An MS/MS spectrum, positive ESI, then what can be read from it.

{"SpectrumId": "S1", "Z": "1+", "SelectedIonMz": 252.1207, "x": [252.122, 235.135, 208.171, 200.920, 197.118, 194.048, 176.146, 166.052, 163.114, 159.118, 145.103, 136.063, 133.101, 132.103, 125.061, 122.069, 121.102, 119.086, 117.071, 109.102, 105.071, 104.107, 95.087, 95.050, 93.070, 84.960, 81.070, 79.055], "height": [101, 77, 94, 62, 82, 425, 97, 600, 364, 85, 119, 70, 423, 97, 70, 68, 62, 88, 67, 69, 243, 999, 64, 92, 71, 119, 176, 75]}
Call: Ion C11H19NNaO4+, likely [M+Na]+ of C11H19NO4; structure open. This ion alone may not settle the call. (p = 0.71). Observed at 160 s.
Peaks:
- 79.055: C6H7+
- 81.070: C6H9+
- 93.070: C7H9+
- 95.050: C6H7O+
- 104.107: C5H14NO+
- 105.071: C8H9+
- 117.071: C9H9+
- 119.086: C9H11+
- 121.102: C9H13+
- 125.061: C7H9O2+
- 132.103: C6H14NO2+
- 133.101: C10H13+
- 197.118: C11H17O3+ (loss of H2NNaO)
- 252.122: precursor

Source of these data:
Species: Zea mays
Acquired on: Q-Exactive
Preparation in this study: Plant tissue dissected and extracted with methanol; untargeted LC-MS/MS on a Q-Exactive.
Sample metadata: extract: methanol; treatment: untreated control; material: corn plant tissue
Data set: Corn-Bacillus Interaction V
